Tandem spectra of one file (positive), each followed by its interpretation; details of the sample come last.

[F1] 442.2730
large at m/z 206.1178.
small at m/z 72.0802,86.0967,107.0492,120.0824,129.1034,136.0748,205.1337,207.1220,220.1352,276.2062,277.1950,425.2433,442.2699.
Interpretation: Likely formula C25H35N3O4 ([M+H]+, ion C25H36N3O4+). Likely class: Phenols. Elutes at 209 s.
Annotated peaks: 442.2699 precursor | 425.2433 C25H33N2O4+ | 277.1950 C21H25+ | 276.2062 C16H26N3O+ | 220.1352 C13H18NO2+ | 206.1178 C12H16NO2+ | 205.1337 C12H17N2O+ | 129.1034 C6H13N2O+ | 107.0492 C7H7O+ | 86.0967 C5H12N+ | 72.0802 C4H10N+
Chance of each structure for C25H35N3O4 [M+H]+: O=C(CCc1ccc(O)cc1)NCCCCNCCCNC(=O)CCc1ccc(O)cc1 (in silico) (0.09) | NCCCCN(CCCNC(=O)CCc1ccc(O)cc1)C(=O)CCc1ccc(O)cc1 (in silico) (0.08) | not listed (0.83)

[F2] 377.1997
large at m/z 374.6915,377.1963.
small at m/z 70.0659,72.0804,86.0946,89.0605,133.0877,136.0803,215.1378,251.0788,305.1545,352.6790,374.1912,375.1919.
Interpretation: By mass alone: 89.0605 C4H9O2+, 72.0804 C4H10N+, 70.0659 C4H8N+. Elutes at 216 s.

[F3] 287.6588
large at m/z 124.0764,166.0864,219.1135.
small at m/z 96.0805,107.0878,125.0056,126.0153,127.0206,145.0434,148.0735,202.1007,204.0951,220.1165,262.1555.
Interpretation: Not annotated. Elutes at 217 s.

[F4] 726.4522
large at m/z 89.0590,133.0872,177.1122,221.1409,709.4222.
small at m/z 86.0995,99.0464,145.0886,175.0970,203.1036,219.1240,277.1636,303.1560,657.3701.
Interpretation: Best ion formula, uncertain: C31H68NO17+. Another ion of the same compound would help confirm this. Elutes at 219 s.
Annotated peaks: 709.4222 C31H65O17+ | 277.1636 C13H25O6+ | 221.1409 C13H19NO2+• | 219.1240 C10H19O5+ | 177.1122 C8H17O4+ | 175.0970 C8H15O4+ | 133.0872 C6H13O3+ | 89.0590 C4H9O2+

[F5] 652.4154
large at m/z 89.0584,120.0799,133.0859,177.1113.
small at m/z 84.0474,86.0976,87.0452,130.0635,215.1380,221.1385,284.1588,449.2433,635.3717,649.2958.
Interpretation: Best ion formula, uncertain: C28H62NO15+. Likely class: Organooxygen compounds. Elutes at 220 s.
Annotated peaks: 284.1588 C22H20+• | 221.1385 C10H21O5+ | 177.1113 C8H17O4+ | 133.0859 C6H13O3+ | 87.0452 C4H7O2+

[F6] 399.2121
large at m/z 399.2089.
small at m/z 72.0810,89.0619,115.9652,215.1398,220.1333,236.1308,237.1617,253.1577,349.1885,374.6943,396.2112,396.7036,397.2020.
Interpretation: By mass alone: 72.0810 C4H10N+. Elutes at 221 s.

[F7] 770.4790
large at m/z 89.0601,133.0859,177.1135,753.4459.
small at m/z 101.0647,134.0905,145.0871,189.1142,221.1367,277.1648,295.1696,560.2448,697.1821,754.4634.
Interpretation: Best ion formula, uncertain: C33H72NO18+. Elutes at 221 s.
Annotated peaks: 753.4459 C33H69O18+ | 295.1696 C20H23O2+ | 277.1648 C13H25O6+ | 177.1135 C8H17O4+ | 145.0871 C7H13O3+ | 133.0859 C6H13O3+ | 89.0601 C4H9O2+

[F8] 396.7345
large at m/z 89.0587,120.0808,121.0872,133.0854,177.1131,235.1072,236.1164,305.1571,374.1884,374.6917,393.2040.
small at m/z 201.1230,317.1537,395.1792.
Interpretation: By mass alone: 120.0808 C8H10N+, 89.0587 C4H9O2+. Commonly read as 120.0808 (phenylalanine immonium), 89.0587 (polyethylene glycol unit), though other structures fit. Elutes at 222 s.

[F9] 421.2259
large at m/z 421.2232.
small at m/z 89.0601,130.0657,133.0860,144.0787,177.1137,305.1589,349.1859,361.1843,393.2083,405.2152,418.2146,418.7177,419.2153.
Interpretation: By mass alone: 130.0657 C9H8N+, 89.0601 C4H9O2+. Commonly read as 130.0657 (indole methylene), though other structures fit. Elutes at 224 s.

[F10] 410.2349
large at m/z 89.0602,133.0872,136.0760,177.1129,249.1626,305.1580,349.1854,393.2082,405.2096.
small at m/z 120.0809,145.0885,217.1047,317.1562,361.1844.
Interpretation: Mass differences fit NH3 to 393.2082. By mass alone: 120.0809 C8H10N+, 89.0602 C4H9O2+. Commonly read as 120.0809 (phenylalanine immonium), 89.0602 (polyethylene glycol unit), though other structures fit. Elutes at 224 s.

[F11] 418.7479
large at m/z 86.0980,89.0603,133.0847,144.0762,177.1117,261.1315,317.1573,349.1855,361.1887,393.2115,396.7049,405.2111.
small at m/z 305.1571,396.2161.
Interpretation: By mass alone: 144.0762 C5H10N3O2+, 89.0603 C4H9O2+. Commonly read as 89.0603 (polyethylene glycol unit), though other structures fit. Elutes at 224 s.

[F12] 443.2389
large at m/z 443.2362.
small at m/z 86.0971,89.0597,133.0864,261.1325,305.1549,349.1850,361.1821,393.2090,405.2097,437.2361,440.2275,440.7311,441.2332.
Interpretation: By mass alone: 89.0597 C4H9O2+, 86.0971 C5H12N+. Commonly read as 89.0597 (polyethylene glycol unit), though other structures fit. Elutes at 225 s.

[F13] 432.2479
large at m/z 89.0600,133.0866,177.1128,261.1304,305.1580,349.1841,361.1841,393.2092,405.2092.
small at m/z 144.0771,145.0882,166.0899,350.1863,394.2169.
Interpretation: By mass alone: 89.0600 C4H9O2+. Commonly read as 89.0600 (polyethylene glycol unit), though other structures fit. Elutes at 225 s.

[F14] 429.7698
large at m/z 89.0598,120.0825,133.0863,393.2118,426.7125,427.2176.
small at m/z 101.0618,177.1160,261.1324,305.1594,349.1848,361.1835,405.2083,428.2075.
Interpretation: By mass alone: 89.0598 C4H9O2+. Commonly read as 89.0598 (polyethylene glycol unit), though other structures fit. Elutes at 227 s.

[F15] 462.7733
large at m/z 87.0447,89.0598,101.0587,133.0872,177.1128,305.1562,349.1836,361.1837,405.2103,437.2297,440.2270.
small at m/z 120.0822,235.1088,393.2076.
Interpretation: By mass alone: 120.0822 C8H10N+, 89.0598 C4H9O2+, 87.0447 C4H7O2+. Commonly read as 120.0822 (phenylalanine immonium), 89.0598 (polyethylene glycol unit), though other structures fit. Elutes at 230 s.

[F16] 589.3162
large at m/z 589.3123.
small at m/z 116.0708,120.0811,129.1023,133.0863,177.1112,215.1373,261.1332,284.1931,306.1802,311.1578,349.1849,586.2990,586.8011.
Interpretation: By mass alone: 120.0811 C8H10N+, 116.0708 C5H10NO2+. Commonly read as 120.0811 (phenylalanine immonium), though other structures fit. Elutes at 232 s.

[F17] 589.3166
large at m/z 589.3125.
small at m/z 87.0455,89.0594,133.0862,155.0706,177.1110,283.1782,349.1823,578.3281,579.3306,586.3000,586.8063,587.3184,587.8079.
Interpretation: By mass alone: 89.0594 C4H9O2+, 87.0455 C4H7O2+. Commonly read as 89.0594 (polyethylene glycol unit), though other structures fit. Elutes at 233 s.

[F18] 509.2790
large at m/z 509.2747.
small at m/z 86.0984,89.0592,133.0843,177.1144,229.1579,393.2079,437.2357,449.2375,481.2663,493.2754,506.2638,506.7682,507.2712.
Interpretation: By mass alone: 89.0592 C4H9O2+. Commonly read as 89.0592 (polyethylene glycol unit), though other structures fit. Elutes at 234 s.

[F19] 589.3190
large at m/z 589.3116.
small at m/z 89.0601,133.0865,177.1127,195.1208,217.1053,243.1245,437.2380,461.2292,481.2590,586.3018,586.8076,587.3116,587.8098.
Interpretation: By mass alone: 89.0601 C4H9O2+. Commonly read as 89.0601 (polyethylene glycol unit), though other structures fit. Elutes at 234 s.

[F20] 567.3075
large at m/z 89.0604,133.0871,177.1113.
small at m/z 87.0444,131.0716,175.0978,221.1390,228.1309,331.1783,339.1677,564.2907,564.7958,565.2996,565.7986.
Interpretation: By mass alone: 133.0871 C6H13O3+, 89.0604 C4H9O2+, 87.0444 C4H7O2+. Commonly read as 133.0871 (polyethylene glycol unit), 89.0604 (polyethylene glycol unit), though other structures fit. Elutes at 234 s.

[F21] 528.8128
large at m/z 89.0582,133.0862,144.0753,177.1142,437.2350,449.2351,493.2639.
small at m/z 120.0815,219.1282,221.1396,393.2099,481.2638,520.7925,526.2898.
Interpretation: By mass alone: 120.0815 C8H10N+. Commonly read as 120.0815 (phenylalanine immonium), though other structures fit. Elutes at 235 s.

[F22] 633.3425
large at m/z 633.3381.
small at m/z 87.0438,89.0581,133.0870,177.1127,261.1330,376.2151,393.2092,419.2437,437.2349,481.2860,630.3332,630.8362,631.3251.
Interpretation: By mass alone: 133.0870 C6H13O3+, 87.0438 C4H7O2+. Commonly read as 133.0870 (polyethylene glycol unit), though other structures fit. Elutes at 236 s.

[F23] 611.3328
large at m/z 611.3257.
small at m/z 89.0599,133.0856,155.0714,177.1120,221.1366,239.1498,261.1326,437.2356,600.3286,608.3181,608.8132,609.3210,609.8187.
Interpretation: By mass alone: 155.0714 C8H11O3+, 89.0599 C4H9O2+. Commonly read as 89.0599 (polyethylene glycol unit), though other structures fit. Elutes at 236 s.

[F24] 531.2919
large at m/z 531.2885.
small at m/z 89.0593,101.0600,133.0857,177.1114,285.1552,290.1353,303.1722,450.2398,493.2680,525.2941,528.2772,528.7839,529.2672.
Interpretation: By mass alone: 89.0593 C4H9O2+. Commonly read as 89.0593 (polyethylene glycol unit), though other structures fit. Elutes at 237 s.

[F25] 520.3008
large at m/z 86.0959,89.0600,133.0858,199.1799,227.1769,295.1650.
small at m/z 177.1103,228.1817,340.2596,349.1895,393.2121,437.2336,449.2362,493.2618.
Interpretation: By mass alone: 89.0600 C4H9O2+, 86.0959 C5H12N+. Commonly read as 89.0600 (polyethylene glycol unit), 86.0959 (leucine or isoleucine immonium), though other structures fit. Elutes at 237 s.

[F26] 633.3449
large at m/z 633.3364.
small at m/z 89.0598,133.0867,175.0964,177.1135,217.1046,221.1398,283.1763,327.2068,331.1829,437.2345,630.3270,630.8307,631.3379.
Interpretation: By mass alone: 89.0598 C4H9O2+. Commonly read as 89.0598 (polyethylene glycol unit), though other structures fit. Elutes at 237 s.

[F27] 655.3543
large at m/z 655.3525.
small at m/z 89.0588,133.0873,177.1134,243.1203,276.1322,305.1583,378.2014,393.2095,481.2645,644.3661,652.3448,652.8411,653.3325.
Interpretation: Likely formula C28H56O15 ([M+Na]+, ion C28H56NaO15+). This scan alone may not settle the call. Elutes at 237 s.
Annotated peaks: 655.3525 precursor | 393.2095 C16H34NaO9+ | 243.1203 C10H20NaO5+ | 177.1134 C8H17O4+ | 133.0873 C6H13O3+ | 89.0588 C4H9O2+
Chance of each structure for C28H56O15 [M+Na]+: COC(=O)CCOCCOCCOCCOCCOCCOCCOCCOCCOCCOCCOCCOCCO (0.28) | not listed (0.72)

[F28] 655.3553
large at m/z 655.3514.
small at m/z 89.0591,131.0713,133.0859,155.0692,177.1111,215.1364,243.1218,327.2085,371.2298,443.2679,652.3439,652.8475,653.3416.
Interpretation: Likely formula C28H56O15 ([M+Na]+, ion C28H56NaO15+). Elutes at 238 s.
Annotated peaks: 655.3514 precursor | 371.2298 C16H35O9+ | 155.0692 C6H12NaO3+ | 133.0859 C6H13O3+ | 131.0713 C6H11O3+ | 89.0591 C4H9O2+
Chance of each structure for C28H56O15 [M+Na]+: COC(=O)CCOCCOCCOCCOCCOCCOCCOCCOCCOCCOCCOCCOCCO (0.44) | not listed (0.56)

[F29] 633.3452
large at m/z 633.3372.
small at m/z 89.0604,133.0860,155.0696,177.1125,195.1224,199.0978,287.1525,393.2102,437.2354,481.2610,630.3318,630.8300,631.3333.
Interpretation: By mass alone: 89.0604 C4H9O2+. Commonly read as 89.0604 (polyethylene glycol unit), though other structures fit. Elutes at 239 s.

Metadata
Species: Homo sapiens
Mass spectrometer: maXis
Clinical group: Crohn's disease
Material: feces
Dataset: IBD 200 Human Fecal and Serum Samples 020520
